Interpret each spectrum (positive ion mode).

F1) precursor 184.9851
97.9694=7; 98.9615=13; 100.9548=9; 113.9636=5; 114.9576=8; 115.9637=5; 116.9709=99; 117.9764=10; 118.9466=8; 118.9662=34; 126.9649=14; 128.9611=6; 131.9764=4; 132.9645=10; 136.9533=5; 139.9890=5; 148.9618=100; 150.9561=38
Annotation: Reads as inorganic or metal-containing ion. RT 734 s.

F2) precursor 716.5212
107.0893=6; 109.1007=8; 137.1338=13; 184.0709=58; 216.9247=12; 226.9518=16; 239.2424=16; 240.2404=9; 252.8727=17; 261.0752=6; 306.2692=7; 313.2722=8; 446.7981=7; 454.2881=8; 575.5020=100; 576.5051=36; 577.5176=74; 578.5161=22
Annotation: Ion formula C39H75NO8P+; adduct and structure open. Likely class: Glycerophospholipids. This scan alone may not settle the call. RT 727 s.
Peak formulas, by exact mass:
  m/z 109.1007 C8H13+
  m/z 261.0752 C14H13O5+
  m/z 313.2722 C19H37O3+
  m/z 575.5020 C37H67O4+ loss of C2H8NO4P
  m/z 577.5176 C37H69O4+ loss of C2H6NO4P

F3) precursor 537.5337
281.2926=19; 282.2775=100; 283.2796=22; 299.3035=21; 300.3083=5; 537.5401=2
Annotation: [M+H]+ of C34H68N2O2; a weak lead is N-[2-(hexadecanoylamino)ethyl]hexadecanamide, CCCCCCCCCCCCCCCC(=O)NCCNC(=O)CCCCCCCCCCCCCCC or something close to it. Likely class: Fatty Acyls. RT 675 s.
Peak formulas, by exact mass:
  m/z 281.2926 C18H37N2+
  m/z 282.2775 C18H36NO+
  m/z 299.3035 C18H39N2O+
Structure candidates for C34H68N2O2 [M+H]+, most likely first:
  N-[2-(hexadecanoylamino)ethyl]hexadecanamide, CCCCCCCCCCCCCCCC(=O)NCCNC(=O)CCCCCCCCCCCCCCC (0.68)
  other (0.32)

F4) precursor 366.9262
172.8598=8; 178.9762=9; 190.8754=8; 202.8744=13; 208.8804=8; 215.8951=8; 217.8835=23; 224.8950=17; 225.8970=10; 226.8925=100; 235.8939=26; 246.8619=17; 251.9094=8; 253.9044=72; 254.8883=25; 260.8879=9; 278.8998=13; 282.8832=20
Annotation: Reads as inorganic or metal-containing ion. RT 740 s.

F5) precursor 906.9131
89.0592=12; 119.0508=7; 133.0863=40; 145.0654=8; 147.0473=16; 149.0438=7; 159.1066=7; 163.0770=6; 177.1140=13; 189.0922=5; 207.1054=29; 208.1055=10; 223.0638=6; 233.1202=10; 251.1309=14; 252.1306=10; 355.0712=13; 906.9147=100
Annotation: Low-mass fragments fit 133.0863 C6H13O3+, 89.0592 C4H9O2+. Possible markers: 133.0863 (polyethylene glycol unit), 89.0592 (polyethylene glycol unit). RT 616 s.

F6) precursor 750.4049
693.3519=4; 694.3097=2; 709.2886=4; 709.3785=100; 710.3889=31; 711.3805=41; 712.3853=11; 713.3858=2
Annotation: Tentative formulas, best first: C39H60NO13+ 0.22. RT 692 s.

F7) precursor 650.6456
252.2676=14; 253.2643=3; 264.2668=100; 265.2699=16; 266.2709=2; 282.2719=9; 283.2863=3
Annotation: Tentatively the lipid Cer 42:1;O2 (C42H83NO3, [M+H]+). RT 601 s.
Peak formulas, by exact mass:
  m/z 252.2676 C17H34N+
  m/z 264.2668 C18H34N+

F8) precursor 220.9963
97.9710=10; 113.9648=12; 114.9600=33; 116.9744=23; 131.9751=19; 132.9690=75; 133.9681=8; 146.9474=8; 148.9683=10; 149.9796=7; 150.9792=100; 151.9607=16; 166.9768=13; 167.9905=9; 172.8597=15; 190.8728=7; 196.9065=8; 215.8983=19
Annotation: Reads as inorganic or metal-containing ion. RT 746 s.

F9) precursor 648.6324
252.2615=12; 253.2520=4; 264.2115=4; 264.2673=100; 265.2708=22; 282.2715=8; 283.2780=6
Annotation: Tentatively the lipid Cer 42:2;O2 (C42H81NO3, [M+H]+). RT 634 s.
Peak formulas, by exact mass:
  m/z 264.2673 C18H34N+

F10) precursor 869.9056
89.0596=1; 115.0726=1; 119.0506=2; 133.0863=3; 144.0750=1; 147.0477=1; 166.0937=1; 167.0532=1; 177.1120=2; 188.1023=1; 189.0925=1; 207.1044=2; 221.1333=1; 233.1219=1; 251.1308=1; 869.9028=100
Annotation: Low-mass fragments fit 133.0863 C6H13O3+, 89.0596 C4H9O2+. Possible markers: 133.0863 (polyethylene glycol unit), 89.0596 (polyethylene glycol unit). RT 589 s.

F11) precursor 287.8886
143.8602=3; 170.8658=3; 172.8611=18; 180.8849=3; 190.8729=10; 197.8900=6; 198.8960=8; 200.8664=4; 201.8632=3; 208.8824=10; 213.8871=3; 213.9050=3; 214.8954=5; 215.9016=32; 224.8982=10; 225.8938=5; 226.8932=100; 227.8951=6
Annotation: Reads as inorganic or metal-containing ion. RT 745 s.

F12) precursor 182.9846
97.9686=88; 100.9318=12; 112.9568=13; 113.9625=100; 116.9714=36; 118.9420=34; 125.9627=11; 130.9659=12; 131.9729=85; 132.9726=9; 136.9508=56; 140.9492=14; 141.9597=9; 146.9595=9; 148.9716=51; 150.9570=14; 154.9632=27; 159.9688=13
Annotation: Reads as inorganic or metal-containing ion. RT 747 s.

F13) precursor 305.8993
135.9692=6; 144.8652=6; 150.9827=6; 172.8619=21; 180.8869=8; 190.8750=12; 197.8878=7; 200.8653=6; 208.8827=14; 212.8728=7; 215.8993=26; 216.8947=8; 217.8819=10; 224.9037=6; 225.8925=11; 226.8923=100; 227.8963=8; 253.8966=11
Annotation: Reads as inorganic or metal-containing ion. RT 742 s.

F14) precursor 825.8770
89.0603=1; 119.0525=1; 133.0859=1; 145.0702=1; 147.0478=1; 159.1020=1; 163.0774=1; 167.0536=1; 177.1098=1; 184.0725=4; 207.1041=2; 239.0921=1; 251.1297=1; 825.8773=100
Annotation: Low-mass fragments fit 159.1020 C8H15O3+, 133.0859 C6H13O3+, 89.0603 C4H9O2+. Possible markers: 133.0859 (polyethylene glycol unit). RT 591 s.

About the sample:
Organism or sample type: Homo sapiens
MS platform: maXis
Run details: material: plasma
Data set: S aureus infection biomarkers
Keywords: GNPS, Metabolomics, plasma, human
